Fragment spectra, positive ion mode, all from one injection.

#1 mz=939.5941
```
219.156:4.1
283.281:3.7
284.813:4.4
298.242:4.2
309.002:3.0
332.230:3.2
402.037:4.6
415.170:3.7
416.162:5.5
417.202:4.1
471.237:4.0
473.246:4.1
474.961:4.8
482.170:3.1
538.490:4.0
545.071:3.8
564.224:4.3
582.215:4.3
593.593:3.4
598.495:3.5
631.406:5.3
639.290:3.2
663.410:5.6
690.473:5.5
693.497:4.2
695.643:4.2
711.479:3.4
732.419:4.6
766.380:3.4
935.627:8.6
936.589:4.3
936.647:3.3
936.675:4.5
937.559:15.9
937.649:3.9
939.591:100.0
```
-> Ion formula probably C56H84NaO10+. Another ion of the same compound would help confirm this. RT = 8.8 min

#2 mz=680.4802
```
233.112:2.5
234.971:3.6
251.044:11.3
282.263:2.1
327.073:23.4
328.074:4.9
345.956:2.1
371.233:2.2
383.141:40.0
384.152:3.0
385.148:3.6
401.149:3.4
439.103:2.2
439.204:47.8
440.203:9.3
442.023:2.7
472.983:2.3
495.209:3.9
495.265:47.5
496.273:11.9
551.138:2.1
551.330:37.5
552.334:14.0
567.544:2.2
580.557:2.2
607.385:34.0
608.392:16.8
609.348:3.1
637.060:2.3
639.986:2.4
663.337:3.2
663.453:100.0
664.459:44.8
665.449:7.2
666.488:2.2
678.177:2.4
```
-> Neutral losses: NH3 to 663.453. Main product ions: 663.453 C42H64O4P+, 495.265 C30H40O4P+, 439.204 C26H32O4P+, 383.141 C22H24O4P+. Likely Tris(2,4-di-tert-butylphenyl)phosphate, CC(C)(C)c1ccc(OP(=O)(Oc2ccc(C(C)(C)C)cc2C(C)(C)C)Oc2ccc(C(C)(C)C)cc2C(C)(C)C)c(C(C)(C)C)c1 (C42H63O4P, [M+NH4]+). Confidence 0.83. RT = 9.1 min.
Ranked candidates for C42H63O4P [M+NH4]+: Tris(2,4-di-tert-butylphenyl)phosphate, CC(C)(C)c1ccc(OP(=O)(Oc2ccc(C(C)(C)C)cc2C(C)(C)C)Oc2ccc(C(C)(C)C)cc2C(C)(C)C)c(C(C)(C)C)c1: 83%; other: 17%

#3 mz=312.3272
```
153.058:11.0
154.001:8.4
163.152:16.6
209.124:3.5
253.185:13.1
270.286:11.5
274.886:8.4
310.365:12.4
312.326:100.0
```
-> Ion formula probably C20H42NO+. A better scan would help confirm this. RT = 8.9 min

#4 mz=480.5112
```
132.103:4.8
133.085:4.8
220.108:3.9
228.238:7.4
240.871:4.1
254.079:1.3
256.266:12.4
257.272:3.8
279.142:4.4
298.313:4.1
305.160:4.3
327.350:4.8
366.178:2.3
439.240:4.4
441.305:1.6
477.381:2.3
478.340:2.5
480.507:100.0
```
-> Ion formula probably C32H66NO+. A better scan would help confirm this. RT = 8.8 min

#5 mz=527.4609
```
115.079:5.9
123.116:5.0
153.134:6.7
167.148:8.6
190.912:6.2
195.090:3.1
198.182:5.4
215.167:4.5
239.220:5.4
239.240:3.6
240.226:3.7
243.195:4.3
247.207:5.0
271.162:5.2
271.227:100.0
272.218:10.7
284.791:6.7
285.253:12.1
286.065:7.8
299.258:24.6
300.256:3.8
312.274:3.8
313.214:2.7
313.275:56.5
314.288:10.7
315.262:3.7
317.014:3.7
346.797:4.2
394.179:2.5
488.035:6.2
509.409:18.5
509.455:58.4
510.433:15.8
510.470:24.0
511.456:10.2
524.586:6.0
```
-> Neutral losses: H2O to 509.455. Ion formula probably C32H63O5+. Confidence 0.61. RT = 8.7 min

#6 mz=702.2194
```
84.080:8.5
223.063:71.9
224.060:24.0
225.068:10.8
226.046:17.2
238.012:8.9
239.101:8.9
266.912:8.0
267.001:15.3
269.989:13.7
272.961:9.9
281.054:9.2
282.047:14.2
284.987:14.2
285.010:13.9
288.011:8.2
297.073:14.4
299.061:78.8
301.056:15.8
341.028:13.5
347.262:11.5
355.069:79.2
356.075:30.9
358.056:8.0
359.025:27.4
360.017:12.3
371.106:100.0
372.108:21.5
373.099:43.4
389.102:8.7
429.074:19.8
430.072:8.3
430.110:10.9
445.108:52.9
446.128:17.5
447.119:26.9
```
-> Reads as siloxane background ion. A better scan would help confirm this. Confidence 0.81. RT = 8.7 min

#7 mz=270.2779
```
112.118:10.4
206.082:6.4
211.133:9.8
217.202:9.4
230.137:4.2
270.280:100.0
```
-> Ion formula probably C17H36NO+. A better scan would help confirm this. RT = 8.8 min

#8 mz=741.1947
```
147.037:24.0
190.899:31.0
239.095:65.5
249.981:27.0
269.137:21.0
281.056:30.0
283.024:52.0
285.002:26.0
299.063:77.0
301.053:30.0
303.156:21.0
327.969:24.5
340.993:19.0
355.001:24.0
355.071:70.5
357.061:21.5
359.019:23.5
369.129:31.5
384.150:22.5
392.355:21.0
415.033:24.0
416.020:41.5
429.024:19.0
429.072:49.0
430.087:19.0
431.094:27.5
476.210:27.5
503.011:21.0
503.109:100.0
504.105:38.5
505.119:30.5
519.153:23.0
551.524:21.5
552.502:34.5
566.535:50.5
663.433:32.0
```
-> Reads as siloxane background ion. A better scan would help confirm this. Confidence 0.92. RT = 9.1 min

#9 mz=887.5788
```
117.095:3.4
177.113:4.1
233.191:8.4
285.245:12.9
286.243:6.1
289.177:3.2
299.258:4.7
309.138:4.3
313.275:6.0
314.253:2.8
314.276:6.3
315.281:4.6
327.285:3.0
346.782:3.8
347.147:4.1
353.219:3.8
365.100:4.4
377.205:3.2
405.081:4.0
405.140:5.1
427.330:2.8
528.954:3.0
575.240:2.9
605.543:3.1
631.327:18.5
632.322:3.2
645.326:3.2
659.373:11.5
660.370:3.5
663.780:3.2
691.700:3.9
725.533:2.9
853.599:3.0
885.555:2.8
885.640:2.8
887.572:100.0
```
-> Neutral losses: H2S to 853.599, C6H10O5 to 725.533. RT = 8.9 min

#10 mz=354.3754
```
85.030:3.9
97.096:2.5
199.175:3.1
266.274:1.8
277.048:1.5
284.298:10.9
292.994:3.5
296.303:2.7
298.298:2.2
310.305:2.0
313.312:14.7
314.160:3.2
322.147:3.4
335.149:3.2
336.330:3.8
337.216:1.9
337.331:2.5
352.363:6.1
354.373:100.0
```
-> Ion formula probably C23H48NO+. A better scan would help confirm this. RT = 8.7 min

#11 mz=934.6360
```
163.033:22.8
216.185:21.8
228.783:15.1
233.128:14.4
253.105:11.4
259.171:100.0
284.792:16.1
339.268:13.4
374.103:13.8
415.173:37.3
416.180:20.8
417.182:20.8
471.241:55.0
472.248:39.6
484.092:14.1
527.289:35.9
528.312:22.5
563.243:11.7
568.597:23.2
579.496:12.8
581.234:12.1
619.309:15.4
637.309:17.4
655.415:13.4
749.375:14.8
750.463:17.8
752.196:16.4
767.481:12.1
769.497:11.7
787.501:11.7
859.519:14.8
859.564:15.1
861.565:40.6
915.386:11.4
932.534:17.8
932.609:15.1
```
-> Ion formula probably C56H88NO10+. A better scan would help confirm this. Confidence 0.84. RT = 8.8 min

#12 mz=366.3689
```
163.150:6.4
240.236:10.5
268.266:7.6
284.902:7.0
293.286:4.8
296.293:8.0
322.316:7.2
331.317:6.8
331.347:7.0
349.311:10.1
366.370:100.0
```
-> Ion formula probably C24H48NO+. A better scan would help confirm this. RT = 9.0 min

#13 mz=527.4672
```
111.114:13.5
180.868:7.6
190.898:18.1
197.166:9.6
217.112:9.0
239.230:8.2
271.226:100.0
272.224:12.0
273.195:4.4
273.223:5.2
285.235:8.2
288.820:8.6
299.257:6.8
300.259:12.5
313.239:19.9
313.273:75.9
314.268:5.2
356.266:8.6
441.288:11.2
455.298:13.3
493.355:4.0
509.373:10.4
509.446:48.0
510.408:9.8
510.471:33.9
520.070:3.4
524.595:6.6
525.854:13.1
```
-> Ion formula probably C32H63O5+. RT = 8.7 min

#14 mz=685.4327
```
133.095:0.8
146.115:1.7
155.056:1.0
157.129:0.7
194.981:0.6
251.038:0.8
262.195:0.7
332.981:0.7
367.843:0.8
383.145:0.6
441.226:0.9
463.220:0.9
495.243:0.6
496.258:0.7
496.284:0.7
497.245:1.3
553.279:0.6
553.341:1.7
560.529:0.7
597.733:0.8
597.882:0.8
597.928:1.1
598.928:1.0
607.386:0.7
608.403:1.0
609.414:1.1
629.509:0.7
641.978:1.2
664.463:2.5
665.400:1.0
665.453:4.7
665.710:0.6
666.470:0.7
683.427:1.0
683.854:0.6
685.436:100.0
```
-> Neutral losses: C6H6 to 607.386. Ion formula probably C42H63NaO4P+. Another ion of the same compound would help confirm this. RT = 9.0 min

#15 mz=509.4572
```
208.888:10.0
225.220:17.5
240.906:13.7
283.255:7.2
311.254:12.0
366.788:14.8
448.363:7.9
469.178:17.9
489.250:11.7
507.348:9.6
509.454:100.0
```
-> Ion formula probably C32H61O4+. Another ion of the same compound would help confirm this. RT = 8.7 min

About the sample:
Species: Staphylococcus epidermidis
Acquired on: maXis
Study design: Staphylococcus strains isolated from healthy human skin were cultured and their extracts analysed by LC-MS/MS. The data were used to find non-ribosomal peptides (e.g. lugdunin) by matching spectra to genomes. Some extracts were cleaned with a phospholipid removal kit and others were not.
Material: bacterial culture supernatant extract
Extract: methanol
Setting: healthy human skin isolate
Medium: Tryptic Soy Broth
Dataset: Staphylococcus healthy skin isolates
